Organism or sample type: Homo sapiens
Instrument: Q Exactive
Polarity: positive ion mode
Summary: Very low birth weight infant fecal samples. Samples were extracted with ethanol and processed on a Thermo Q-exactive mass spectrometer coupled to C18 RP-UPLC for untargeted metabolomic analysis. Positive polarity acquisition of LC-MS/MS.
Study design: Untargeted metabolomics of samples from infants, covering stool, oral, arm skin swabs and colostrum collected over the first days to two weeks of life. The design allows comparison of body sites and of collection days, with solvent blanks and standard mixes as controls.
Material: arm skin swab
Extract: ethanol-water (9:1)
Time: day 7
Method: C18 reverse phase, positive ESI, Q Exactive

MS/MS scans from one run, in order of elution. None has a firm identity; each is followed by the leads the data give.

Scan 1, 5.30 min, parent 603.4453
mz 603.4442 intensity 80 <C31H64NaO9+ precursor>
mz 411.2006 intensity 37
mz 197.0078 intensity 85
mz 178.9971 intensity 44
mz 149.0600 intensity 29 <C9H9O2+>
mz 133.0860 intensity 60
mz 95.0856 intensity 29 <C7H11+>
mz 89.0599 intensity 100
mz 71.0859 intensity 48 <C5H11+>
mz 57.0704 intensity 66 <C4H9+>
Assignment: [M+Na]+ of C31H64O9; a weak lead is CCCCCCCCCCCCCCCOCCOCCOCCOCCOCCOCCOCCOCCO or something close to it. This ion alone may not settle the call.

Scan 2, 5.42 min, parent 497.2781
mz 497.2797 intensity 100 <C28H43NaO4P+ precursor>
mz 441.2167 intensity 23 <C24H35NaO4P+>
mz 143.1068 intensity 11
mz 95.0855 intensity 15 <C7H11+>
mz 89.0601 intensity 17
mz 87.0442 intensity 18
mz 81.0700 intensity 11 <C6H9+>
mz 71.0859 intensity 13 <C5H11+>
mz 59.0495 intensity 10 <C3H7O+>
mz 57.0703 intensity 16 <C4H9+>
Assignment: Ion C28H43NaO4P+, likely [M+Na]+ of C28H43O4P; structure open. This ion alone may not settle the call.

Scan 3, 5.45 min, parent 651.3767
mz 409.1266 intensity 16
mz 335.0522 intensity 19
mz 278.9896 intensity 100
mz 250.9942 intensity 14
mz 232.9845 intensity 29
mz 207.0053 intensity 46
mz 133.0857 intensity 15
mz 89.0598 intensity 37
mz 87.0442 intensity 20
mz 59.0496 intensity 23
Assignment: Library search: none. Formula: undetermined. Small ions: 89.0598 C4H9O2+, 87.0442 C4H7O2+, 59.0496 C3H7O+. Commonly read as 89.0598 (polyethylene glycol unit), though other structures fit.

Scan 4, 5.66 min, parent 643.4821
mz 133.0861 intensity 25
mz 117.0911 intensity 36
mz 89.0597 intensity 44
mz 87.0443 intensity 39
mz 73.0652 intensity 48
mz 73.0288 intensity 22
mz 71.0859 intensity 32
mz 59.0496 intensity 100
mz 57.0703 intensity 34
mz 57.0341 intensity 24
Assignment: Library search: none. Formula: undetermined. Small ions: 89.0597 C4H9O2+, 87.0443 C4H7O2+, 73.0652 C4H9O+, 73.0288 C3H5O2+, 71.0859 C5H11+, 59.0496 C3H7O+, 57.0703 C4H9+, 57.0341 C3H5O+. Commonly read as 89.0597 (polyethylene glycol unit), though other structures fit.

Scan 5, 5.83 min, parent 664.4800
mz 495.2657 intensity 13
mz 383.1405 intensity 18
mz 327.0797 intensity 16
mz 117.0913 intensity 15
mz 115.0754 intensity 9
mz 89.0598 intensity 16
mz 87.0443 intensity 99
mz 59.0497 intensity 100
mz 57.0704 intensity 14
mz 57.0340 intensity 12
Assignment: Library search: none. Formula: undetermined. Small ions: 117.0913 C6H13O2+, 89.0598 C4H9O2+, 87.0443 C4H7O2+, 59.0497 C3H7O+, 57.0704 C4H9+, 57.0340 C3H5O+. Commonly read as 89.0598 (polyethylene glycol unit), though other structures fit.

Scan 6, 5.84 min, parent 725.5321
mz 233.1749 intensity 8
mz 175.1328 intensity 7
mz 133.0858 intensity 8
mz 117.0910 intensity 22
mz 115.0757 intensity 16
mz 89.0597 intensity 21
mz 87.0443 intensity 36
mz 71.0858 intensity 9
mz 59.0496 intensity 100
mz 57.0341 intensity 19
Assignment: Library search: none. Formula candidates: C40H73N2O9+ (88% of fragment height); C45H73O7+ (88% of fragment height). Small ions: 115.0757 C6H11O2+, 89.0597 C4H9O2+, 87.0443 C4H7O2+, 71.0858 C5H11+, 59.0496 C3H7O+, 57.0341 C3H5O+. Commonly read as 89.0597 (polyethylene glycol unit), though other structures fit.

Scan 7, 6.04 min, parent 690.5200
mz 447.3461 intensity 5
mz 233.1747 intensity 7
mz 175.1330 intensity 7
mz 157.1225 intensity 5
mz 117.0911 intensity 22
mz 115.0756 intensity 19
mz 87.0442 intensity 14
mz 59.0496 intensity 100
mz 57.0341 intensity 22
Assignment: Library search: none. Formula candidates: C41H73NO5P+ (96% of fragment height). Small ions: 157.1225 C9H17O2+, 115.0756 C6H11O2+, 87.0442 C4H7O2+, 59.0496 C3H7O+, 57.0341 C3H5O+.

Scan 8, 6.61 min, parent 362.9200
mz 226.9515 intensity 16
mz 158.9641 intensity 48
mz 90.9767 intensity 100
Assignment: Reads as inorganic or metal-containing ion.

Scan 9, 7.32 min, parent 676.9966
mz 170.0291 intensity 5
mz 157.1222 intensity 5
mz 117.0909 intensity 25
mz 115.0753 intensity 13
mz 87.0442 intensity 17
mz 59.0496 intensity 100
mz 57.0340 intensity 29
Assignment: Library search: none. Formula: undetermined. Small ions: 87.0442 C4H7O2+, 59.0496 C3H7O+, 57.0340 C3H5O+.

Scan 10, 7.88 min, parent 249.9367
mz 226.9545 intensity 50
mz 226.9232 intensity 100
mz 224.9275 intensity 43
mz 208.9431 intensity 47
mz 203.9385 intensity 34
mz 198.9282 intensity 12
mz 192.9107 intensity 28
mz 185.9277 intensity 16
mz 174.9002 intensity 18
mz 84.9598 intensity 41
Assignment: Reads as inorganic or metal-containing ion.
